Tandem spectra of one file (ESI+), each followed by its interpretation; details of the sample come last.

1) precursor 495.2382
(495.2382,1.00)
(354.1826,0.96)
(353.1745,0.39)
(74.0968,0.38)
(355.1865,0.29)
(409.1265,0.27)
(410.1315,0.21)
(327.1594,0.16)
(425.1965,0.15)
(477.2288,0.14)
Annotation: Mass differences fit H2O to 477.2288. Low-mass fragments fit 74.0968 C4H12N+. Formula: undetermined. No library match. Elutes at 6.0 min.

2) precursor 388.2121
(92.0263,1.00) [C6H4O+•]
(94.0232,0.46)
(352.2354,0.21)
(163.0754,0.15) [C10H11O2+]
(130.0006,0.13)
(69.0703,0.12) [C5H9+]
(350.2376,0.12)
(83.0861,0.11) [C6H11+]
(388.2092,0.10) [C22H30NO5+ (precursor)]
(128.0256,0.09)
Annotation: Best ion formula, uncertain: C22H30NO5+. This scan alone may not settle the call. Confidence 0.73. Elutes at 5.8 min.

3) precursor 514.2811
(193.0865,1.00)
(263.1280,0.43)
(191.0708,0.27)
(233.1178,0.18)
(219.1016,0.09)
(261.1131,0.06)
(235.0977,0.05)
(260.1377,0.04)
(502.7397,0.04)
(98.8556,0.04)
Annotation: Candidate ion formulas, none certain: C29H40NO7+, score 0.79. If C29H40NO7+: fragment formulas: 263.1280 C15H19O4+, 261.1131 C15H17O4+, 235.0977 C13H15O4+, 233.1178 C14H17O3+, 219.1016 C13H15O3+, 193.0865 C11H13O3+, 191.0708 C11H11O3+. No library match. Elutes at 5.8 min.

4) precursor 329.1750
(205.0863,1.00) [C12H13O3+ (loss of C8H12O)]
(287.1275,0.35)
(329.1754,0.32) [C20H25O4+ (precursor)]
(259.1335,0.31) [C16H19O3+ (loss of C4H6O)]
(245.1172,0.23) [C15H17O3+ (loss of C5H8O)]
(71.0496,0.20) [C4H7O+]
(231.1022,0.16) [C14H15O3+ (loss of C6H10O)]
(123.0809,0.13)
(241.1224,0.13) [C16H17O2+ (loss of C4H8O2)]
(225.1273,0.12) [C16H17O+ (loss of C4H8O3)]
Annotation: Ion C20H25O4+, likely [M+H]+ of C20H24O4; structure open. Confidence 0.77. Elutes at 5.7 min.

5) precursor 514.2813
(193.0865,1.00) [C11H13O3+]
(235.0969,0.59) [C13H15O4+]
(261.1488,0.39) [C16H21O3+]
(289.1436,0.39) [C17H21O4+]
(194.0900,0.20)
(219.1020,0.18) [C13H15O3+]
(247.0970,0.14) [C14H15O4+]
(290.1474,0.13)
(236.1002,0.13)
(262.1514,0.09)
Annotation: Best ion formula, uncertain: C29H40NO7+. Confidence 0.58. Elutes at 5.7 min.

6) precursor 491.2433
(293.1176,1.00) [C19H17O3+ (loss of C11H18O3)]
(401.2483,0.54) [C28H33O2+ (loss of C2H2O4)]
(335.1646,0.37) [C22H23O3+ (loss of C8H12O3)]
(334.1569,0.33) [C22H22O3+•]
(386.2252,0.22) [C27H30O2+•]
(317.1542,0.19) [C22H21O2+ (loss of C8H14O4)]
(402.2526,0.14)
(294.1203,0.10)
(377.2122,0.09) [C25H29O3+ (loss of C5H6O3)]
(359.2018,0.08) [C25H27O2+ (loss of C5H8O4)]
Annotation: Best ion formula, uncertain: C30H35O6+. Confidence 0.64. Elutes at 6.1 min.

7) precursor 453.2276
(337.1439,1.00) [C21H21O4+ (loss of C6H12O2)]
(352.1674,0.50) [C22H24O4+•]
(338.1479,0.41)
(367.1176,0.23) [C21H19O6+ (loss of C6H14)]
(353.1705,0.21)
(368.1221,0.10)
(453.2269,0.07) [C27H33O6+ (precursor)]
(411.1806,0.07) [C24H27O6+ (loss of C3H6)]
(339.1538,0.05)
(365.1768,0.05) [C23H25O4+ (loss of C4H8O2)]
Annotation: Ion C27H33O6+, likely [M+H]+ of C27H32O6; structure open. Confidence 0.89. Elutes at 5.8 min.

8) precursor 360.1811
(163.0757,1.00) [C10H11O2+ (loss of C10H15NO3)]
(105.0338,0.37) [C7H5O+]
(164.0791,0.18)
(106.0370,0.04)
Annotation: Tentatively Di(propylene glycol) dibenzoate, CC(COCC(C)OC(=O)c1ccccc1)OC(=O)c1ccccc1 (C20H22O5, [M+NH4]+). Confidence 0.63. Elutes at 5.9 min.
Ranked candidates for C20H22O5 [M+NH4]+: 0.63 Di(propylene glycol) dibenzoate, CC(COCC(C)OC(=O)c1ccccc1)OC(=O)c1ccccc1; 0.14 2-(2-benzoyloxypropoxy)propyl benzoate, CC(COC(=O)c1ccccc1)OCC(C)OC(=O)c1ccccc1; 0.06 2-(1-benzoyloxypropan-2-yloxy)propyl benzoate, CC(COC(=O)c1ccccc1)OC(C)COC(=O)c1ccccc1; 0.04 3-(3-benzoyloxypropoxy)propyl benzoate, O=C(OCCCOCCCOC(=O)c1ccccc1)c1ccccc1; 0.13 not listed

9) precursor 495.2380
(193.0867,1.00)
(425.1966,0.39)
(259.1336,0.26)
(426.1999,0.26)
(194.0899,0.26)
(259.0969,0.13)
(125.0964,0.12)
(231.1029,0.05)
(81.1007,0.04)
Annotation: Low-mass fragments fit 125.0964 C8H13O+. Candidate ion formulas, none certain: C21H39N2O9S+, score 0.13. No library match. Elutes at 5.8 min.

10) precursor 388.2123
(163.0757,1.00) [C10H11O2+]
(92.0264,0.46) [C6H4O+•]
(94.0235,0.34)
(105.0338,0.27) [C7H5O+]
(164.0791,0.13)
(69.0702,0.11) [C5H9+]
(97.1013,0.10) [C7H13+]
(97.0652,0.08) [C6H9O+]
(169.0863,0.07) [C9H13O3+]
(83.0858,0.07) [C6H11+]
Annotation: Best ion formula, uncertain: C22H30NO5+. Confidence 0.80. Elutes at 5.9 min.

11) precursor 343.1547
(163.0755,1.00) [C10H11O2+ (loss of C10H12O3)]
(343.1537,0.78) [C20H23O5+ (precursor)]
(105.0338,0.65) [C7H5O+]
(315.1239,0.57) [C18H19O5+ (loss of C2H4)]
(324.1591,0.51)
(273.1126,0.23) [C16H17O4+ (loss of C4H6O)]
(151.1483,0.21)
(296.1655,0.19)
(325.1631,0.18)
(283.0970,0.13) [C17H15O4+ (loss of C3H8O)]
Annotation: [M+H]+ of C20H22O5; a weak lead is Di(propylene glycol) dibenzoate, CC(COCC(C)OC(=O)c1ccccc1)OC(=O)c1ccccc1 or something close to it. Confidence 0.63. Elutes at 5.7 min.
Ranked candidates for C20H22O5 [M+H]+: 0.31 Di(propylene glycol) dibenzoate, CC(COCC(C)OC(=O)c1ccccc1)OC(=O)c1ccccc1; 0.21 2-(2-benzoyloxypropoxy)propyl benzoate, CC(COC(=O)c1ccccc1)OCC(C)OC(=O)c1ccccc1; 0.10 3-(3-benzoyloxypropoxy)propyl benzoate, O=C(OCCCOCCCOC(=O)c1ccccc1)c1ccccc1; 0.05 3-(2-benzoyloxypropoxy)propyl benzoate, CC(COCCCOC(=O)c1ccccc1)OC(=O)c1ccccc1; 0.33 not listed

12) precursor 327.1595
(327.1598,1.00) [C20H23O4+ (precursor)]
(267.1017,0.16) [C17H15O3+ (loss of C3H8O)]
(285.1125,0.09) [C17H17O4+ (loss of C3H6)]
(257.1195,0.07)
(299.1275,0.06)
(239.1073,0.05) [C16H15O2+ (loss of C4H8O2)]
(312.1362,0.04) [C19H20O4+•]
(299.1649,0.03) [C19H23O3+ (loss of CO)]
(300.1959,0.03)
(249.0917,0.02) [C17H13O2+ (loss of C3H10O2)]
Annotation: Ion C20H23O4+, likely [M+H]+ of C20H22O4; structure open. Confidence 0.86. Elutes at 6.0 min.
Ranked candidates for C20H22O4 [M+H]+: 0.11 Uncinatone, CC1=C(C)C2=CC(=O)c3c(O)c4c(c(O)c3C2(C)CC1)OC(C)C4; 0.06 CC(C)c1ccc2c(c1O)C(=O)CC1C3=C(CCC21C)COC3=O; 0.04 5,5-Diisopropyl-2,2'-dimethylbiphenyl-3,3',4,4'-tetrone, CC1=C(C2=C(C)C(=O)C(=O)C(C(C)C)=C2)C=C(C(C)C)C(=O)C1=O; 0.03 CC(C)c1cc2c(c(O)c1O)C=C1C=CC(=O)C(C)(C)C1CC2=O; 0.76 not listed

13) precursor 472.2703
(289.1440,1.00) [C17H21O4+ (loss of C10H17NO2)]
(243.1383,0.39) [C16H19O2+]
(165.0914,0.28) [C10H13O2+]
(261.1490,0.24) [C16H21O3+]
(271.1340,0.23) [C17H19O3+]
(247.0968,0.19) [C14H15O4+]
(151.0758,0.15) [C9H11O2+]
(219.1017,0.14) [C13H15O3+]
(215.1431,0.14) [C15H19O+]
(290.1472,0.11)
Annotation: Ion C27H38NO6+, likely [M+NH4]+ of C27H34O6; structure open. Confidence 0.88. Elutes at 5.9 min.

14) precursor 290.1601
(169.0862,1.00) [C9H13O3+ (loss of C4H11NO3)]
(127.0757,0.32) [C7H11O2+ (loss of C6H13NO4)]
(101.0599,0.27) [C5H9O2+ (loss of C8H15NO4)]
(227.1283,0.20) [C12H19O4+ (loss of CH5NO2)]
(97.0649,0.19) [C6H9O+ (loss of C7H15NO5)]
(139.1121,0.17) [C9H15O+ (loss of C4H9NO5)]
(167.1071,0.16) [C10H15O2+ (loss of C3H9NO4)]
(109.0648,0.15) [C7H9O+ (loss of C6H15NO5)]
(123.0806,0.12)
(111.0444,0.11) [C6H7O2+ (loss of C7H17NO4)]
Annotation: Ion C13H24NO6+, likely [M+NH4]+ of C13H20O6; structure open. Confidence 0.90. Elutes at 5.7 min.
Ranked candidates for C13H20O6 [M+NH4]+: 0.05 6,8-dioxotridecanedioic acid, O=C(O)CCCCC(=O)CC(=O)CCCCC(=O)O; 0.03 CCC1CC(=O)OC(C)CC(=O)OC(C)CC(=O)O1; 0.03 CC(C)(CC(=O)CC(=O)CC(C)(C)C(=O)O)C(=O)O (in silico); 0.89 not listed

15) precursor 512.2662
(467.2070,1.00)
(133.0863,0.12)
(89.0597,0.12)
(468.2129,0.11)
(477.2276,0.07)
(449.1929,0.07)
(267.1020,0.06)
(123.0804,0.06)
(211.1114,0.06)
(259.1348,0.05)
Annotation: Low-mass fragments fit 133.0863 C6H13O3+, 89.0597 C4H9O2+. Formula: undetermined. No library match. Elutes at 6.1 min.

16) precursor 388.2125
(92.0263,1.00) [C6H4O+•]
(94.0234,0.75)
(163.0757,0.68) [C10H11O2+]
(177.0918,0.35) [C11H13O2+]
(57.0704,0.25) [C4H9+]
(123.0810,0.21)
(69.0702,0.19) [C5H9+]
(71.0860,0.18) [C5H11+]
(169.0862,0.17) [C9H13O3+]
(85.1016,0.16) [C6H13+]
Annotation: Best ion formula, uncertain: C22H30NO5+. This scan alone may not settle the call. Confidence 0.73. Elutes at 6.0 min.

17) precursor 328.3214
(328.3216,1.00) [C20H42NO2+ (precursor)]
(104.0708,0.23) [C4H10NO2+]
(58.0657,0.10) [C3H8N+]
(57.0704,0.04) [C4H9+]
(71.0859,0.03) [C5H11+]
(185.0679,0.01)
(128.9582,0.01)
(254.1981,0.01)
(124.1249,0.01)
Annotation: [M+H]+ of C20H41NO2; probably carboxymethyl-hexadecyl-dimethylazanium, CCCCCCCCCCCCCCCC[N+](C)(C)CC(=O)[O-] or a near isomer. Class: Carboxylic acids and derivatives. Confidence 0.80. Elutes at 5.9 min.
Ranked candidates for C20H41NO2 [M+H]+: 0.80 carboxymethyl-hexadecyl-dimethylazanium, CCCCCCCCCCCCCCCC[N+](C)(C)CC(=O)[O-]; 0.20 not listed

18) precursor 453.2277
(337.1441,1.00) [C21H21O4+ (loss of C6H12O2)]
(352.1671,0.46) [C22H24O4+•]
(338.1479,0.42)
(453.2283,0.31) [C27H33O6+ (precursor)]
(353.1720,0.20)
(367.1180,0.18) [C21H19O6+ (loss of C6H14)]
(365.1747,0.10) [C23H25O4+ (loss of C4H8O2)]
(368.1218,0.09)
(309.1129,0.09) [C19H17O4+ (loss of C8H16O2)]
(411.1824,0.09) [C24H27O6+ (loss of C3H6)]
Annotation: Ion C27H33O6+, likely [M+H]+ of C27H32O6; structure open. Confidence 0.86. Elutes at 5.9 min.

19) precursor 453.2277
(337.1438,1.00) [C21H21O4+ (loss of C6H12O2)]
(352.1678,0.46) [C22H24O4+•]
(453.2278,0.31) [C27H33O6+ (precursor)]
(367.1185,0.25) [C21H19O6+ (loss of C6H14)]
(338.1497,0.15)
(411.1804,0.10) [C24H27O6+ (loss of C3H6)]
(365.1754,0.09) [C23H25O4+ (loss of C4H8O2)]
(350.1158,0.08)
(324.1364,0.08)
(353.1708,0.07)
Annotation: Ion C27H33O6+, likely [M+H]+ of C27H32O6; structure open. Confidence 0.87. Elutes at 5.9 min.

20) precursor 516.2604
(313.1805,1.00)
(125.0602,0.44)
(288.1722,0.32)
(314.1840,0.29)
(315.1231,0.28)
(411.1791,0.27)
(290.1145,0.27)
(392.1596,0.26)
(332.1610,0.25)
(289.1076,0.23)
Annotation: Mass differences fit C8H13NO5 to 313.1805. Low-mass fragments fit 125.0602 C7H9O2+. Formula: undetermined. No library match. Elutes at 5.9 min.

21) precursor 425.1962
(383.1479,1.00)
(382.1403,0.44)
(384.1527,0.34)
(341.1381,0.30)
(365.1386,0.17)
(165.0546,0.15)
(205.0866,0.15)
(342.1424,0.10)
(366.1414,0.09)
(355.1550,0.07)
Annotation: Best ion formula, uncertain: C25H29O6+. Elutes at 5.8 min.

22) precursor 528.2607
(301.1077,1.00) [C17H17O5+]
(297.1490,0.63) [C19H21O3+]
(273.1134,0.31) [C16H17O4+]
(227.1066,0.30) [C15H15O2+]
(302.1111,0.29)
(343.1555,0.24) [C20H23O5+ (loss of C9H15NO3)]
(298.1524,0.23)
(255.1020,0.21) [C16H15O3+]
(229.1242,0.20)
(344.1602,0.18)
Annotation: Ion C29H38NO8+, likely [M+NH4]+ of C29H34O8; structure open. This scan alone may not settle the call. Confidence 0.73. Elutes at 6.2 min.

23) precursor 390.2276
(177.0913,1.00) [C11H13O2+]
(149.0237,0.22) [C8H5O3+]
(169.0857,0.13) [C9H13O3+]
(345.1688,0.11)
(57.0704,0.10) [C4H9+]
(97.0650,0.09) [C6H9O+]
(123.0808,0.09)
(261.1486,0.08) [C16H21O3+ (loss of C6H11NO2)]
(95.0859,0.08) [C7H11+]
(327.1606,0.08) [C20H23O4+ (loss of C2H9NO)]
Annotation: Best ion formula, uncertain: C22H32NO5+. Confidence 0.54. Elutes at 6.1 min.
Ranked candidates for C22H28O5 [M+NH4]+: 0.14 Pyrethrin II, C=CC=CCC1=C(C)C(OC(=O)C2C(C=C(C)C(=O)OC)C2(C)C)CC1=O; 0.86 not listed

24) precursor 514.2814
(193.0865,1.00) [C11H13O3+]
(235.0968,0.56) [C13H15O4+]
(289.1440,0.41) [C17H21O4+]
(261.1489,0.36) [C16H21O3+]
(219.1012,0.16)
(247.0966,0.14) [C14H15O4+]
(207.1024,0.06) [C12H15O3+]
(395.1849,0.05)
(194.0894,0.05)
(353.1390,0.05) [C21H21O5+ (loss of C8H19NO2)]
Annotation: Best ion formula, uncertain: C29H40NO7+. Confidence 0.58. Elutes at 5.7 min.

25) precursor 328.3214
(328.3216,1.00) [C20H42NO2+ (precursor)]
(104.0709,0.31) [C4H10NO2+]
(58.0657,0.15) [C3H8N+]
(57.0705,0.04) [C4H9+]
(71.0860,0.04) [C5H11+]
(105.0744,0.02)
(85.1014,0.02) [C6H13+]
(102.0548,0.01)
(301.9746,0.01)
(179.7955,0.01)
Annotation: [M+H]+ of C20H41NO2; probably carboxymethyl-hexadecyl-dimethylazanium, CCCCCCCCCCCCCCCC[N+](C)(C)CC(=O)[O-] or a near isomer. Confidence 0.81. Elutes at 5.9 min.
Ranked candidates for C20H41NO2 [M+H]+: 0.81 carboxymethyl-hexadecyl-dimethylazanium, CCCCCCCCCCCCCCCC[N+](C)(C)CC(=O)[O-]; 0.19 not listed

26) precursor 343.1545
(163.0756,1.00) [C10H11O2+ (loss of C10H12O3)]
(105.0338,0.77) [C7H5O+]
(164.0791,0.18)
(273.1127,0.15) [C16H17O4+ (loss of C4H6O)]
(315.1601,0.14) [C19H23O4+ (loss of CO)]
(231.1021,0.11) [C14H15O3+ (loss of C6H8O2)]
(106.0370,0.09)
(177.0917,0.08) [C11H13O2+ (loss of C9H10O3)]
(316.1618,0.06)
(274.1167,0.05)
Annotation: Tentatively Di(propylene glycol) dibenzoate, CC(COCC(C)OC(=O)c1ccccc1)OC(=O)c1ccccc1 (C20H22O5, [M+H]+). Confidence 0.59. Elutes at 6.0 min.
Ranked candidates for C20H22O5 [M+H]+: 0.59 Di(propylene glycol) dibenzoate, CC(COCC(C)OC(=O)c1ccccc1)OC(=O)c1ccccc1; 0.11 2-(2-benzoyloxypropoxy)propyl benzoate, CC(COC(=O)c1ccccc1)OCC(C)OC(=O)c1ccccc1; 0.10 3-(3-benzoyloxypropoxy)propyl benzoate, O=C(OCCCOCCCOC(=O)c1ccccc1)c1ccccc1; 0.09 2-(1-benzoyloxypropan-2-yloxy)propyl benzoate, CC(COC(=O)c1ccccc1)OC(C)COC(=O)c1ccccc1; 0.11 not listed

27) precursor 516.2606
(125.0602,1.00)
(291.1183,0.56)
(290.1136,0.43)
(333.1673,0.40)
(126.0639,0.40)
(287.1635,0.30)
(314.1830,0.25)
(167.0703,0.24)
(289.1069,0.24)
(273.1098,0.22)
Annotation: Low-mass fragments fit 125.0602 C7H9O2+. Formula: undetermined. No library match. Elutes at 5.9 min.

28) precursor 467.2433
(383.1854,1.00) [C23H27O5+ (loss of C5H8O)]
(384.1888,0.44)
(139.0760,0.33) [C8H11O2+]
(193.0863,0.22) [C11H13O3+]
(425.2355,0.18)
(341.1385,0.17) [C20H21O5+ (loss of C8H14O)]
(259.1344,0.16) [C16H19O3+]
(219.1018,0.13) [C13H15O3+]
(111.0807,0.11) [C7H11O+]
(301.1803,0.11) [C19H25O3+ (loss of C9H10O3)]
Annotation: Ion C28H35O6+, likely [M+H]+ of C28H34O6; structure open. This scan alone may not settle the call. Confidence 0.70. Elutes at 5.7 min.

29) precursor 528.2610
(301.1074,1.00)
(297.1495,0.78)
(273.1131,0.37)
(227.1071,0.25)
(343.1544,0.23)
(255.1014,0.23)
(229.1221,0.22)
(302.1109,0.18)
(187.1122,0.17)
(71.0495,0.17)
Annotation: Low-mass fragments fit 71.0495 C4H7O+. Formula: undetermined. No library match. Elutes at 6.1 min.

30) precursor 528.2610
(301.1076,1.00) [C17H17O5+]
(297.1492,0.75) [C19H21O3+]
(273.1128,0.38) [C16H17O4+]
(227.1067,0.33) [C15H15O2+]
(343.1554,0.25) [C20H23O5+ (loss of C9H15NO3)]
(229.1227,0.25) [C15H17O2+]
(255.1017,0.25) [C16H15O3+]
(201.1280,0.20) [C14H17O+]
(187.1118,0.17) [C13H15O+]
(299.1649,0.16) [C19H23O3+]
Annotation: Best ion formula, uncertain: C29H38NO8+. This scan alone may not settle the call. Confidence 0.57. Elutes at 6.1 min.

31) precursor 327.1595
(327.1595,1.00) [C20H23O4+ (precursor)]
(267.1016,0.50) [C17H15O3+ (loss of C3H8O)]
(285.1125,0.32) [C17H17O4+ (loss of C3H6)]
(239.1068,0.27) [C16H15O2+ (loss of C4H8O2)]
(257.1175,0.25) [C16H17O3+ (loss of C4H6O)]
(104.0709,0.20)
(299.1285,0.16) [C18H19O4+ (loss of C2H4)]
(312.1359,0.14) [C19H20O4+•]
(309.1482,0.13)
(233.0362,0.12)
Annotation: Ion C20H23O4+, likely [M+H]+ of C20H22O4; structure open. Confidence 0.82. Elutes at 5.7 min.
Ranked candidates for C20H22O4 [M+H]+: 0.11 Uncinatone, CC1=C(C)C2=CC(=O)c3c(O)c4c(c(O)c3C2(C)CC1)OC(C)C4; 0.06 CC(C)c1ccc2c(c1O)C(=O)CC1C3=C(CCC21C)COC3=O; 0.04 5,5-Diisopropyl-2,2'-dimethylbiphenyl-3,3',4,4'-tetrone, CC1=C(C2=C(C)C(=O)C(=O)C(C(C)C)=C2)C=C(C(C)C)C(=O)C1=O; 0.03 CC(C)c1cc2c(c(O)c1O)C=C1C=CC(=O)C(C)(C)C1CC2=O; 0.76 not listed

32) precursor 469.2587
(139.0758,1.00) [C8H11O2+]
(301.1805,0.41) [C19H25O3+ (loss of C9H12O3)]
(193.0863,0.35) [C11H13O3+]
(111.0806,0.30) [C7H11O+]
(219.1027,0.30) [C13H15O3+]
(153.0917,0.29) [C9H13O2+]
(181.0867,0.23) [C10H13O3+]
(163.0753,0.22) [C10H11O2+]
(217.1222,0.19) [C14H17O2+]
(341.1758,0.17) [C21H25O4+ (loss of C7H12O2)]
Annotation: Ion C28H37O6+, likely [M+H]+ of C28H36O6; structure open. This scan alone may not settle the call. Confidence 0.71. Elutes at 5.7 min.

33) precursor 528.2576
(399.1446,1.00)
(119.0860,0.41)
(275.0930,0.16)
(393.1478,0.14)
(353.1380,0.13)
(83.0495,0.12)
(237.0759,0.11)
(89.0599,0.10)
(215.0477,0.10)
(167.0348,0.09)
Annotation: Low-mass fragments fit 119.0860 C9H11+, 89.0599 C4H9O2+, 83.0495 C5H7O+. Formula: undetermined. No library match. Elutes at 5.7 min.

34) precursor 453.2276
(337.1439,1.00) [C21H21O4+ (loss of C6H12O2)]
(352.1669,0.46) [C22H24O4+•]
(367.1196,0.26) [C21H19O6+ (loss of C6H14)]
(338.1483,0.15)
(353.1713,0.08)
(411.1787,0.08)
(453.2255,0.06) [C27H33O6+ (precursor)]
(349.1082,0.06)
(350.1133,0.04)
(365.1736,0.04)
Annotation: Ion C27H33O6+, likely [M+H]+ of C27H32O6; structure open. Confidence 0.89. Elutes at 5.8 min.

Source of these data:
Sample origin: Homo sapiens
Instrument: Q Exactive
Study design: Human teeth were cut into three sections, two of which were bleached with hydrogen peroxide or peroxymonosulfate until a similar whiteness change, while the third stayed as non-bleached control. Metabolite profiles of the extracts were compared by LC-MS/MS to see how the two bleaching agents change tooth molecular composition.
Treatment: peroxymonosulfate bleaching
Method: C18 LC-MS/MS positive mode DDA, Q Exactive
Material: tooth crown (enamel and dentin)
Dataset: phase 3 300 human teeth samples
MassIVE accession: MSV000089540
